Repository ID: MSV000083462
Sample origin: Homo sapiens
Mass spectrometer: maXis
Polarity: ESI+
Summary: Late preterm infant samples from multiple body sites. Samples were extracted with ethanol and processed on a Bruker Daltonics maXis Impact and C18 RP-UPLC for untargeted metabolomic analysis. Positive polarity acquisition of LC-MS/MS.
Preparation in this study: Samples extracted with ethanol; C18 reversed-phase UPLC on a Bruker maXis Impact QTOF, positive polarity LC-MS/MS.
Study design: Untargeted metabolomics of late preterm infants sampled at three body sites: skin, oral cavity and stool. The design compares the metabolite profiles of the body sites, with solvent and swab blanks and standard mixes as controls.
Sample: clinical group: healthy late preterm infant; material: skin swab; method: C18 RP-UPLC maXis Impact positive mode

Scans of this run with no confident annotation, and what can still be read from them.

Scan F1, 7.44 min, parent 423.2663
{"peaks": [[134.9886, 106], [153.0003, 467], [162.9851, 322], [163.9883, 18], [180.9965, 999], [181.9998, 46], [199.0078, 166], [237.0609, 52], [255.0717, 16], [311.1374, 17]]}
Ranked ion formulas (unconfirmed): C23H39N2O3S+, score 0.12.

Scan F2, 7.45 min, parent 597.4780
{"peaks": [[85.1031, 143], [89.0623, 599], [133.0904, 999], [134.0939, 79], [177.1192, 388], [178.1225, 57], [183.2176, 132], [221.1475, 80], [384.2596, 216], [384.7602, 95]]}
By mass alone: 85.1031 C6H13+.

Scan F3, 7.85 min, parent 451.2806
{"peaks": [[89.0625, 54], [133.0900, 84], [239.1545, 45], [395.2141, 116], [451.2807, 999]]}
Ion formula probably C27H40NaO4+. This ion alone may not settle the call.

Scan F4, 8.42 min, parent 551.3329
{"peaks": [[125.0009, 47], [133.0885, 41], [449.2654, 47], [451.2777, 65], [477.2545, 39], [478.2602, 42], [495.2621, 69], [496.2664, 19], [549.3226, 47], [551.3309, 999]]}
C33H44FN2O4+; most likely C33H43FN2O4 as [M+H]+. No structure assigned. This scan alone may not settle the call.
Candidates for C33H43FN2O4 [M+H]+, with the chance of each: Cc1nc2c(cc(C3CCC(C)(C)CC3)n2C)c(-c2cc(F)c3c(c2C)CCCO3)c1C(OC(C)(C)C)C(=O)O (27%); none of these (73%)
Peak assignments: m/z 477.2545 C29H34FN2O3+ loss of C4H10O; m/z 495.2621 C29H36FN2O4+ loss of C4H8; m/z 551.3309 C33H44FN2O4+ (precursor)

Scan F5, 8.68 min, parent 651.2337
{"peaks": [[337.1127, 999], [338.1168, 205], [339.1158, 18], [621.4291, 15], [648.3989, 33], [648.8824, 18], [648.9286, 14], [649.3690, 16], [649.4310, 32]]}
Ranked ion formulas (unconfirmed): C31H39O15+, score 0.11.

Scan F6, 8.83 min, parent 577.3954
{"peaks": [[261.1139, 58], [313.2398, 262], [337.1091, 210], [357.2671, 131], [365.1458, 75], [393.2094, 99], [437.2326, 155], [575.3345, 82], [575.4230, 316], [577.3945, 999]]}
Ion formula probably C28H58NaO10+.
Candidates for C28H58O10 [M+Na]+, with the chance of each: CCCCCCCCCCOCCOCCOCCOCCOCCOCCOCCOCCOCCO (44%); none of these (56%)
Peak assignments: m/z 313.2398 C18H33O4+; m/z 337.1091 C11H22NaO10+; m/z 365.1458 C13H26NaO10+; m/z 393.2094 C16H34NaO9+ loss of C12H24O; m/z 437.2326 C18H38NaO10+ loss of C10H20; m/z 577.3945 C28H58NaO10+ (precursor)

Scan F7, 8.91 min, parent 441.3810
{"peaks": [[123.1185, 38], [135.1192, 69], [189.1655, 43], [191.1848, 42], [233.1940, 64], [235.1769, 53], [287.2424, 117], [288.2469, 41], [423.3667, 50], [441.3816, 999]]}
By mass alone: 123.1185 C9H15+.

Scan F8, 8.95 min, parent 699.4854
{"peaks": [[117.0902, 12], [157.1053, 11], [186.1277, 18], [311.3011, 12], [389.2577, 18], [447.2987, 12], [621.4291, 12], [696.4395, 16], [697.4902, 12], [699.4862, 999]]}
Ion formula probably C38H69NO8P+. The selected precursor is its M+1 isotope peak.

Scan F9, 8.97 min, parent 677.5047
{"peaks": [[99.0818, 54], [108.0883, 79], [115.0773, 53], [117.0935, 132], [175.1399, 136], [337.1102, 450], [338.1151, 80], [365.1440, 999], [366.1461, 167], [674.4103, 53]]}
Ion formula probably C37H70N2NaO7+. This scan alone may not settle the call.
Candidates for C37H70N2O7 [M+Na]+, with the chance of each: CC(C)CCCCCCCCCCCC(=O)OC(CCCCCCCCCCCC(C)C)CC(=O)NCC(=O)NC(CO)C(=O)O (31%); none of these (69%)
Peak assignments: m/z 99.0818 C6H11O+; m/z 115.0773 C6H11O2+

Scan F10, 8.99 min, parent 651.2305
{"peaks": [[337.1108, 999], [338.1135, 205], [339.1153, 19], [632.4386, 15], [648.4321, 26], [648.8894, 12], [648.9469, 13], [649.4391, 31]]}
Ranked ion formulas (unconfirmed): C31H39O15+, score 0.26.

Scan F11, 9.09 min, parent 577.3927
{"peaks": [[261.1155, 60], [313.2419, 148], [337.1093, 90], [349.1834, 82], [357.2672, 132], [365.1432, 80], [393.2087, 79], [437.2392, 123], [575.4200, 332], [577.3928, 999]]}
Ion formula probably C28H58NaO10+.

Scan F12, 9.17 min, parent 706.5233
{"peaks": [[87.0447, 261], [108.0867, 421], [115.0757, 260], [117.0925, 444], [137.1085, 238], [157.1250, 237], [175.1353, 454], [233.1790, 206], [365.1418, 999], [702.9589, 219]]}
Ion formula probably C41H73NO6P+. This ion alone may not settle the call.

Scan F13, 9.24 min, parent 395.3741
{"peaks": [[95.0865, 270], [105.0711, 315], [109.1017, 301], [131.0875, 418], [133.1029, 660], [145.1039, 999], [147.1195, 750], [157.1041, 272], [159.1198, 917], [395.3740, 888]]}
By mass alone: 95.0865 C7H11+.

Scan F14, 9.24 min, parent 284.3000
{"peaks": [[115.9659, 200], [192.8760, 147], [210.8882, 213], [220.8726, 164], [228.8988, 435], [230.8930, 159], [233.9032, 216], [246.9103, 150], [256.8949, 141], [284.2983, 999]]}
Likely inorganic or metal-containing ion.

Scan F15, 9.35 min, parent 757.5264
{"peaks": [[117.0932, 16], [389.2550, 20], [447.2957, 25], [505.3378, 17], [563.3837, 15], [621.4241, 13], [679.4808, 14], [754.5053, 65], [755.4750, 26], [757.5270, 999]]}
Ion formula probably C42H75N2NaO6P+. This ion alone may not settle the call.

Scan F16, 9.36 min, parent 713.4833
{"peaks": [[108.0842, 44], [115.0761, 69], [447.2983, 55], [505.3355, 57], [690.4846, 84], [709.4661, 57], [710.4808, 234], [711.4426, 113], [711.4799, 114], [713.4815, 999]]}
No annotation.

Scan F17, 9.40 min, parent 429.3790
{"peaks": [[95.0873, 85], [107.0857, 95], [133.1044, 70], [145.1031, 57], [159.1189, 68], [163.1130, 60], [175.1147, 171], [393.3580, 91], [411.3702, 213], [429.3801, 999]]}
Losses from the precursor: H2O to 411.3702, 2 H2O to 393.3580. By mass alone: 95.0873 C7H11+.

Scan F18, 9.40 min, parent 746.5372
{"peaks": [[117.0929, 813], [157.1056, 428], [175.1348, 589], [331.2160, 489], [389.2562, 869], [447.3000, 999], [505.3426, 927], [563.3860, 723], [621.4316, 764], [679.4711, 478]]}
By mass alone: 117.0929 C6H13O2+.

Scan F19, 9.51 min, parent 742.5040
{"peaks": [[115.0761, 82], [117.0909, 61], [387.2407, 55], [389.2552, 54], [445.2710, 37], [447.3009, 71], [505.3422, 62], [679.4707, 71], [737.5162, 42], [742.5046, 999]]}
Ranked ion formulas (unconfirmed): C40H73NO9P+, score 0.22.

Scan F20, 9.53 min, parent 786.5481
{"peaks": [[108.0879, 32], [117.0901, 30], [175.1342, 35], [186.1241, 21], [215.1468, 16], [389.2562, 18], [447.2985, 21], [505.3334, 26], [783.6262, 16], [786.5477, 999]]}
A weak lead: PC O-36:6, C44H78NO7P, [M+Na]+. This ion alone may not settle the call.
Peak assignments: m/z 117.0901 C6H13O2+; m/z 175.1342 C9H19O3+; m/z 186.1241 C11H17NNa+; m/z 786.5477 C44H78NNaO7P+ (precursor)

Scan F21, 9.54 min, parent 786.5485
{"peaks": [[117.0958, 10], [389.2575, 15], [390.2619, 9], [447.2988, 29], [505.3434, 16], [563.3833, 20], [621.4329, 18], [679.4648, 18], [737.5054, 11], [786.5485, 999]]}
A weak lead: PC O-36:6, C44H78NO7P, [M+Na]+. This ion alone may not settle the call.

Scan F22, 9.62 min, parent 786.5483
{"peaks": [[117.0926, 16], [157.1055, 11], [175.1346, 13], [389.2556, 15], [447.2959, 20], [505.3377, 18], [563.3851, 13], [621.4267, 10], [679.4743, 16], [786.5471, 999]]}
Ion formula probably C44H78NNaO7P+. This ion alone may not settle the call.

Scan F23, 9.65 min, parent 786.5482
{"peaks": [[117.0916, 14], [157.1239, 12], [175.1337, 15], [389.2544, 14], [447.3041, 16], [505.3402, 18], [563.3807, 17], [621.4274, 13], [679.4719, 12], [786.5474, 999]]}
A weak lead: PC O-36:6, C44H78NO7P, [M+Na]+. This ion alone may not settle the call.
Peak assignments: m/z 117.0916 C6H13O2+; m/z 157.1239 C9H17O2+; m/z 175.1337 C9H19O3+; m/z 786.5474 C44H78NNaO7P+ (precursor)

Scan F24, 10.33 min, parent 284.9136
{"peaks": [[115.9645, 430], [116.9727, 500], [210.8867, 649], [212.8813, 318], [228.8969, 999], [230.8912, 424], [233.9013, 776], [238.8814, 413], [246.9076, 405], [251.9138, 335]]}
Likely inorganic or metal-containing ion.

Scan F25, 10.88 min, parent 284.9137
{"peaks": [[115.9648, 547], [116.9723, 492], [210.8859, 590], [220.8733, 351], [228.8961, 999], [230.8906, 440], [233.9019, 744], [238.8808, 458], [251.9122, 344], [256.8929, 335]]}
Likely inorganic or metal-containing ion.

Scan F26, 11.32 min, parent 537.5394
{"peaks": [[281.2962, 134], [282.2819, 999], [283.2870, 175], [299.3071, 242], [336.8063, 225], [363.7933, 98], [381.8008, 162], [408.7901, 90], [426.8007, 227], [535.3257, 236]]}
[M+H]+ of C34H68N2O2; a weak lead is N-[2-(hexadecanoylamino)ethyl]hexadecanamide, CCCCCCCCCCCCCCCC(=O)NCCNC(=O)CCCCCCCCCCCCCCC or something close to it. Class: Fatty Acyls.
Candidates for C34H68N2O2 [M+H]+, with the chance of each: N-[2-(hexadecanoylamino)ethyl]hexadecanamide, CCCCCCCCCCCCCCCC(=O)NCCNC(=O)CCCCCCCCCCCCCCC (65%); none of these (35%)
Peak assignments: m/z 281.2962 C18H37N2+; m/z 282.2819 C18H36NO+; m/z 299.3071 C18H39N2O+

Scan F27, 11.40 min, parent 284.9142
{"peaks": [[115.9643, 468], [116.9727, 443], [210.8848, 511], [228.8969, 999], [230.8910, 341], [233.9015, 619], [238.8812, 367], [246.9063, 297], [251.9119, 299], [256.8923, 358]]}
Likely inorganic or metal-containing ion.

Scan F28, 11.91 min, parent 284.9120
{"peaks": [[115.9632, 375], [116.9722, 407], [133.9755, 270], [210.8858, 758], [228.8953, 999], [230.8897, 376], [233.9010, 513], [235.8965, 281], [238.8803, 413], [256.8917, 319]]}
Likely inorganic or metal-containing ion.

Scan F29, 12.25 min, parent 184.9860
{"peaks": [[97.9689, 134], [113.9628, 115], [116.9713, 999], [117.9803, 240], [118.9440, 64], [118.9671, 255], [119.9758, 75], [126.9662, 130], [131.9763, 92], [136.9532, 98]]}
Likely inorganic or metal-containing ion.

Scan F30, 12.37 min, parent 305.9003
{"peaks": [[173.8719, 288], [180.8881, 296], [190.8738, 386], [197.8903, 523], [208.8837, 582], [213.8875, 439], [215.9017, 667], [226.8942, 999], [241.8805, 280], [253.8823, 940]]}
Likely inorganic or metal-containing ion.
